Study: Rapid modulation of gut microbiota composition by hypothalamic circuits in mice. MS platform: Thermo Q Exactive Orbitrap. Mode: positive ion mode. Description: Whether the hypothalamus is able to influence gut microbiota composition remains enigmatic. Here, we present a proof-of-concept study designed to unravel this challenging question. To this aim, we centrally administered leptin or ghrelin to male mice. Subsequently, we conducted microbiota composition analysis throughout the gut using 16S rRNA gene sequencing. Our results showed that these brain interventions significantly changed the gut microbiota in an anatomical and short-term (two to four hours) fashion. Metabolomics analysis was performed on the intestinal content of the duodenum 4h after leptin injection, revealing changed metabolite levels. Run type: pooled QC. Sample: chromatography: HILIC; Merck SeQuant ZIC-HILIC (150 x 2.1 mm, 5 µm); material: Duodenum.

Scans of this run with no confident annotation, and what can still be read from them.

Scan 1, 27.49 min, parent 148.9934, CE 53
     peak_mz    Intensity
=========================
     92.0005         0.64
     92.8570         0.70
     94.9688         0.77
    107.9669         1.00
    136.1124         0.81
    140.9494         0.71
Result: Likely inorganic or metal-containing ion. Confidence 0.65.

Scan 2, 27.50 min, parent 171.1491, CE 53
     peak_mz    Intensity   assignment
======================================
     55.0546         0.38      C4H7+
     71.0129         0.28
     72.0445         1.00 C3H6NO+ (C6H13N lost)
     83.0859         0.17 C6H11+ (C3H8N2O lost)
     88.0393         0.38
     89.0710         0.47 C3H9N2O+ (C6H10 lost)
     92.0032         0.16
     98.1138         0.13
    130.1592         0.32
    171.1493         0.63 C9H19N2O+ precursor
Result: Tentatively 3-Cyclohexyl-1,1-dimethylurea, CN(C)C(=O)NC1CCCCC1 (C9H18N2O, [M+H]+). Confidence 0.57.
Possible structures for C9H18N2O [M+H]+ (probability): 3-Cyclohexyl-1,1-dimethylurea, CN(C)C(=O)NC1CCCCC1: 0.57; N,N,4,4,6-pentamethyl-5,6-dihydro-1,3-oxazin-2-amine, CC1CC(C)(C)N=C(N(C)C)O1: 0.10; something else: 0.33

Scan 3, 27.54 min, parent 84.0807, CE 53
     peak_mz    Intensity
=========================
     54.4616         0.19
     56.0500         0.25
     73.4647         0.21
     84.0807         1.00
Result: The ion is C5H10N+. A better scan would help confirm this. The spectrum may be mixed.

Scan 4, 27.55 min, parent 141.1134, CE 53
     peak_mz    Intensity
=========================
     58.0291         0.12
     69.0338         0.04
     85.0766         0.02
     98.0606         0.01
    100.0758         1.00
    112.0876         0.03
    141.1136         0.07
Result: Best ion formula, uncertain: C6H13N4+.

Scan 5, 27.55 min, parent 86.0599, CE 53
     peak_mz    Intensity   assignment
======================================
     57.1239         0.06
     58.0655         0.26 C3H8N+ (CO lost)
     68.7190         0.06
     74.2955         0.06
     86.0601         1.00 C4H8NO+ precursor
Result: The ion is C4H8NO+. A better scan would help confirm this. Confidence 0.97.
Possible structures for C4H7NO [M+H]+ (probability): 1,3-dimethylaziridin-2-one, CC1C(=O)N1C: 0.07; 2-aminobut-3-enal, C=CC(N)C=O: 0.04; 2-methyl-2H-oxet-3-amine, CC1OC=C1N: 0.03; something else: 0.86

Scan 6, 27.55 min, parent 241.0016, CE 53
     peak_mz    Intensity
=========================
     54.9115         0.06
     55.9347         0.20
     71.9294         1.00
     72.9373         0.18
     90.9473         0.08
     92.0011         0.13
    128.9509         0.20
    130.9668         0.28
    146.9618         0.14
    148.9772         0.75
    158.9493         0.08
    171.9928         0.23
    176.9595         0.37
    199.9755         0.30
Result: Likely inorganic or metal-containing ion. Confidence 0.80.

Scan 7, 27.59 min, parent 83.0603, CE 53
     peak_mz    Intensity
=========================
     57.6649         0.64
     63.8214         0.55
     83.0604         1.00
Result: The ion is C4H7N2+. A better scan would help confirm this. Much of the strong signal is not assigned to this ion.

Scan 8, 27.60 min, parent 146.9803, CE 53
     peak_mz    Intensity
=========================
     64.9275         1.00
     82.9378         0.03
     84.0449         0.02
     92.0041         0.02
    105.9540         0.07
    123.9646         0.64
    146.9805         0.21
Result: Likely inorganic or metal-containing ion. Confidence 0.80.

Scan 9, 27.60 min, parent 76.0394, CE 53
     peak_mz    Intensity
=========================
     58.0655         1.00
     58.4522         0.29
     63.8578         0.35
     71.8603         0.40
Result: Best ion formula, uncertain: C2H6NO2+. A better scan would help confirm this. Much of the strong signal is not assigned to this ion.

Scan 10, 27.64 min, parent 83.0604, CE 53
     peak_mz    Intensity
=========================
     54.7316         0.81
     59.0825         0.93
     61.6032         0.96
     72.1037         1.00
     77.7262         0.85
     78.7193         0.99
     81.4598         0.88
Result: The ion is C4H7N2+. A better scan would help confirm this. Much of the strong signal is not assigned to this ion.

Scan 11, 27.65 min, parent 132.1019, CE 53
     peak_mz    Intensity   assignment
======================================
     69.0699         0.05 C5H9+ (CH5NO2 lost)
     72.0808         0.04 C4H10N+ (C2H4O2 lost)
     86.0964         1.00 C5H12N+ (CH2O2 lost)
     90.0551         0.10 C3H8NO2+ (C3H6 lost)
Result: [M+H]+ of C6H13NO2; a weak lead is Leucine, CC(C)CC(N)C(=O)O or something close to it. Confidence 0.55.
Possible structures for C6H13NO2 [M+H]+ (probability): Leucine, CC(C)CC(N)C(=O)O: 0.39; Isoleucine, CCC(C)C(N)C(=O)O: 0.10; something else: 0.51

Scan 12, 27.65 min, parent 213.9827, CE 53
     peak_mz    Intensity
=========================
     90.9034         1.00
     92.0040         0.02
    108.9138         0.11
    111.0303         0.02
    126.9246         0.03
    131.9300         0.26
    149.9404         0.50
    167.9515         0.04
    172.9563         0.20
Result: Likely inorganic or metal-containing ion. Confidence 0.80.

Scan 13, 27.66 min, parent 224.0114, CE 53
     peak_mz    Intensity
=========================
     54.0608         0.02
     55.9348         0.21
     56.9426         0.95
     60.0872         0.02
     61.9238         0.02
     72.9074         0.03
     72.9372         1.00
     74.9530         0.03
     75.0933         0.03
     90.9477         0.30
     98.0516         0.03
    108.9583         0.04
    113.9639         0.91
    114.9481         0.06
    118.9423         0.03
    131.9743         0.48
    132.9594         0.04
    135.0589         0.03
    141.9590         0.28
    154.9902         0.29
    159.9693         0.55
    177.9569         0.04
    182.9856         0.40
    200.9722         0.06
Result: Likely inorganic or metal-containing ion. Confidence 0.80.

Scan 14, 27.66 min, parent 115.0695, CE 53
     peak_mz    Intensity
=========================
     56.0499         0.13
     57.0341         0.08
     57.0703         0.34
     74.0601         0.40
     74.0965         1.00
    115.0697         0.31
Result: The ion is C4H8N3O+. The selected precursor is its M+1 isotope peak.

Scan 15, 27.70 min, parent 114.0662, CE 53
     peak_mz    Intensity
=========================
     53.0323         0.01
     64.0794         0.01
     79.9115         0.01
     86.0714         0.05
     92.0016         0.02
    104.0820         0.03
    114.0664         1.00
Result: The ion is C4H8N3O+.
